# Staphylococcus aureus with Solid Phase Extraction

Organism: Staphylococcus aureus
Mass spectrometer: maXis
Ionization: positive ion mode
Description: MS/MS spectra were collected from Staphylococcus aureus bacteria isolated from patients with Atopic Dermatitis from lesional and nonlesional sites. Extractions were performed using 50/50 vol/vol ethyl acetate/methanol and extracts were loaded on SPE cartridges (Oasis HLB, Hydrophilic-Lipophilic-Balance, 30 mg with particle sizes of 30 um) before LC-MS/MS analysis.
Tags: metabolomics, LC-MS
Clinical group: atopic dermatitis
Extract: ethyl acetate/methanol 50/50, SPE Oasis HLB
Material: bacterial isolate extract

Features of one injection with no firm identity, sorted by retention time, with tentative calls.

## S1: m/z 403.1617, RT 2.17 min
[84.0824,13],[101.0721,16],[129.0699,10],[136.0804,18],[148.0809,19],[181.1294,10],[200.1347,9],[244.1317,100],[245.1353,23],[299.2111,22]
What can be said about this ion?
Low-mass fragments fit 129.0699 C10H9+, 101.0721 C4H9N2O+.

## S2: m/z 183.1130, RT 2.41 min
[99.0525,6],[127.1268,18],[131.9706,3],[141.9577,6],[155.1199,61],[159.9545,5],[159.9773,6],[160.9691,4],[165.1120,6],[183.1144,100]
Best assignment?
Ion formula C9H15N2O2+; adduct and structure open. This scan alone may not settle the call.

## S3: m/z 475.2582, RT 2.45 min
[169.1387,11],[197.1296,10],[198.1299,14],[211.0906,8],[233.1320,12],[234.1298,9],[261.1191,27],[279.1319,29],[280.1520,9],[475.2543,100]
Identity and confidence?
Ion formula probably C24H35N4O6+. This scan alone may not settle the call.

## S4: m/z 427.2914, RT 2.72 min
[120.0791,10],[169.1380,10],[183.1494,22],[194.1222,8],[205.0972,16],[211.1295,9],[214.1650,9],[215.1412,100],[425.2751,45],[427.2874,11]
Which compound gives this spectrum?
Likely formula C21H38N4O5 ([M+H]+, ion C21H39N4O5+). This scan alone may not settle the call.

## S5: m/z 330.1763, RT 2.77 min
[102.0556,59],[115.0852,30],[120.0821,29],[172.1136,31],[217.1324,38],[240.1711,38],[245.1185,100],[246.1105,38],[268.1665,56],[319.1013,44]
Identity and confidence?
Low-mass fragments fit 115.0852 C5H11N2O+, 102.0556 C4H8NO2+.

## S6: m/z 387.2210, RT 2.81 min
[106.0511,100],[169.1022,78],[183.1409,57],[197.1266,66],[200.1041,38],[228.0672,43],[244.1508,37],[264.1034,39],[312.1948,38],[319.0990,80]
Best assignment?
Unassigned.

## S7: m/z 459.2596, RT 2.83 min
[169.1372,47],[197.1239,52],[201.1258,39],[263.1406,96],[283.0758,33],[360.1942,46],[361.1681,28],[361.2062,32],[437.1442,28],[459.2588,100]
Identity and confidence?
Likely formula C24H34N4O5 ([M+H]+, ion C24H35N4O5+). This scan alone may not settle the call.
Possible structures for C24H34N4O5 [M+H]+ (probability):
CC(C)C(N)C(=O)N1CCCC1C(=O)N1CCCC1C(=O)NC(Cc1ccccc1)C(=O)O (in silico): 0.21
not listed: 0.79

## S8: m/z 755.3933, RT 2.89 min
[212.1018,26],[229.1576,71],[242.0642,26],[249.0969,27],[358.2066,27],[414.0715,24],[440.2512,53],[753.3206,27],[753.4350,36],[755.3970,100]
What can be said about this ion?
Likely formula C33H54N8O12 ([M+H]+, ion C33H55N8O12+). This scan alone may not settle the call.

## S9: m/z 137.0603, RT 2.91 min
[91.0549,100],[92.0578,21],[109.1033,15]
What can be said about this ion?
Mass differences fit CH2O2 to 91.0549. Likely formula C8H8O2 ([M+H]+, ion C8H9O2+).
Possible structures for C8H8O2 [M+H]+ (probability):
Phenylacetic acid, O=C(O)Cc1ccccc1: 0.27
not listed: 0.73

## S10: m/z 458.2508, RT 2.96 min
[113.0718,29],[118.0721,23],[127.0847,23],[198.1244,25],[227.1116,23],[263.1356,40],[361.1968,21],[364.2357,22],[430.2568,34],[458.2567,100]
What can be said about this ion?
Mass differences fit CO to 430.2568. Low-mass fragments fit 113.0718 C5H9N2O+.

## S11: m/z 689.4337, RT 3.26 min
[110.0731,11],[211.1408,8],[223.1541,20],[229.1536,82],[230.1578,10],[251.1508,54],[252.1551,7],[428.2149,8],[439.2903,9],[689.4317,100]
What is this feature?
Likely formula C34H56N8O7 ([M+H]+, ion C34H57N8O7+).
Possible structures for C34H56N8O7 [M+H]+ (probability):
CC(C)CC(NC(=O)C1CCCN1C(=O)C(CC(C)C)NC(=O)C1CCCN1C(=O)C(CC(C)C)NC(=O)C(N)Cc1cnc[nH]1)C(=O)O: 0.28
not listed: 0.72

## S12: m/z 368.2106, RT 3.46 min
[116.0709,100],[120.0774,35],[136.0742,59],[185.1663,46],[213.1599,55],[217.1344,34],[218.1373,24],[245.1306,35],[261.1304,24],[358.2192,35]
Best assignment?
Low-mass fragments fit 116.0709 C5H10NO2+.

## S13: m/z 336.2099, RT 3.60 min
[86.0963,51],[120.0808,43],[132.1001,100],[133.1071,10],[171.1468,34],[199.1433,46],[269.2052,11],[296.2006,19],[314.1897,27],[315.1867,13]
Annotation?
Low-mass fragments fit 120.0808 C8H10N+, 86.0963 C5H12N+.

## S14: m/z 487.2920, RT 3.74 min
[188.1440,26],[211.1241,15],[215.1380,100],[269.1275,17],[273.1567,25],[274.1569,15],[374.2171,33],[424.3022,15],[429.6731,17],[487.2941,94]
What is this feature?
Ion formula probably C26H39N4O5+. This scan alone may not settle the call.

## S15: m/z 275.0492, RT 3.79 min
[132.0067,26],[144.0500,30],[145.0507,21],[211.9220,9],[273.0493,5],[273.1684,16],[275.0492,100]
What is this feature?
Ion formula C13H11N2O3S+; adduct and structure open. This scan alone may not settle the call.

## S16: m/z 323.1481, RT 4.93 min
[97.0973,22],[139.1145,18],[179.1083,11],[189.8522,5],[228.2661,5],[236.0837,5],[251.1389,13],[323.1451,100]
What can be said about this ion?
Ion formula probably C15H24NaO6+. This scan alone may not settle the call.

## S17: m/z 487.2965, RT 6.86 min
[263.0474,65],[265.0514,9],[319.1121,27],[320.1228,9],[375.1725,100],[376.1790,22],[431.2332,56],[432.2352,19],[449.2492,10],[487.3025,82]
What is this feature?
Mass differences fit C4H8 to 431.2332. Tentative formulas, best first: C28H43N2O3S+ 0.10.

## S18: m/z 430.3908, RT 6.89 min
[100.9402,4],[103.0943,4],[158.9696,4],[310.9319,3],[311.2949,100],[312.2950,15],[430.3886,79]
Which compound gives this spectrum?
[M]+ of C25H52NO4; a weak lead is bis(2-hydroxyethyl)-methyl-(2-octadecanoyloxyethyl)azanium, CCCCCCCCCCCCCCCCCC(=O)OCC[N+](C)(CCO)CCO or something close to it.
Possible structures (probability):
bis(2-hydroxyethyl)-methyl-(2-octadecanoyloxyethyl)azanium, CCCCCCCCCCCCCCCCCC(=O)OCC[N+](C)(CCO)CCO as [M]+: 0.61
2-(2-prop-2-enoxyethoxy)ethyl octadecanoate, C=CCOCCOCCOC(=O)CCCCCCCCCCCCCCCCC as [M+NH4]+: 0.04
2-[2-[2-(methylamino)ethoxy]ethoxy]ethyl octadecanoate, CCCCCCCCCCCCCCCCCC(=O)OCCOCCOCCNC as [M+H]+: 0.03
not listed: 0.32

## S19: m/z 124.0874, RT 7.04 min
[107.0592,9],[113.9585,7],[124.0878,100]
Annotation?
Ion formula probably C6H10N3+. Possibly formed in the source.

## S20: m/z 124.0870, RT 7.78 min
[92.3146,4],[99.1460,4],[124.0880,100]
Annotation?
Ion formula probably C6H10N3+. This scan alone may not settle the call.

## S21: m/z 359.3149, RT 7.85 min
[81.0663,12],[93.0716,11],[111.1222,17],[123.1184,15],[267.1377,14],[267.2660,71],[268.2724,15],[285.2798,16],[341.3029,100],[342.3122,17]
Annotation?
Mass differences fit H2O to 341.3029. A weak lead: MG 18:0, C21H42O4, [M+H]+.

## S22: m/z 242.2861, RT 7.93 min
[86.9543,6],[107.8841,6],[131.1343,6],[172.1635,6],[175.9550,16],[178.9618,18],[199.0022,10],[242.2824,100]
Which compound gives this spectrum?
Ion formula probably C16H36N+. This scan alone may not settle the call.

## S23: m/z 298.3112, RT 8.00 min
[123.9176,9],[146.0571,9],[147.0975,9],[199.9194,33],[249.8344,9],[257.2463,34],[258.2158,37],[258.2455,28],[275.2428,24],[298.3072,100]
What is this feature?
Ion formula probably C19H40NO+. This scan alone may not settle the call. Much of the strong signal is not assigned to this ion.

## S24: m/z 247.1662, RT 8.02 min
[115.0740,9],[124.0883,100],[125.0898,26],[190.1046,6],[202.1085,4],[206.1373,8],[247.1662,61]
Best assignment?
Ion formula C12H19N6+; adduct and structure open. This scan alone may not settle the call.

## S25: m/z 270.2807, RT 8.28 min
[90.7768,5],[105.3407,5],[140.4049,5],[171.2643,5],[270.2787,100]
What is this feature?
Ion formula probably C17H36NO+. This scan alone may not settle the call.

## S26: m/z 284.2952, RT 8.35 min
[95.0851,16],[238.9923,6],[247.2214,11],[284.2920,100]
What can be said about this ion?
Ion formula probably C18H38NO+.

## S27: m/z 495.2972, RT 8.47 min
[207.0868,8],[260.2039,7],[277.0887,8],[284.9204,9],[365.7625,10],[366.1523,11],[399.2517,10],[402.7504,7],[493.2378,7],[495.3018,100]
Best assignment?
Ion formula C29H45NaO3P+; adduct and structure open. This ion alone may not settle the call.

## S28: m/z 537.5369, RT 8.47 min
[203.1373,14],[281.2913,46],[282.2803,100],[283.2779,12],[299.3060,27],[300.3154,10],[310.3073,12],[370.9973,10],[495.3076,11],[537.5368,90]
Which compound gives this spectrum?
Fragment formulas: 310.3073 C20H40NO+, 299.3060 C18H39N2O+, 282.2803 C18H36NO+, 281.2913 C18H37N2+. Ion formula probably C34H69N2O2+.
Possible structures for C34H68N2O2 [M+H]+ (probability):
N-[2-(hexadecanoylamino)ethyl]hexadecanamide, CCCCCCCCCCCCCCCC(=O)NCCNC(=O)CCCCCCCCCCCCCCC: 0.39
not listed: 0.61

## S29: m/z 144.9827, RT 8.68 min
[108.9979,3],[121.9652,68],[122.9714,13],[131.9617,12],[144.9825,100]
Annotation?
Ion formula probably C5H2N2NaS+. This scan alone may not settle the call.

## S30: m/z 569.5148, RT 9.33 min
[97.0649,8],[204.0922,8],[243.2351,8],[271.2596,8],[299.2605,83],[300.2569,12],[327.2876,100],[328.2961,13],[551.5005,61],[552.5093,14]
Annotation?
Mass differences fit H2O to 551.5005. Fragments: 551.5005 C35H67O4+, 327.2876 C20H39O3+. Ion formula probably C35H69O5+.
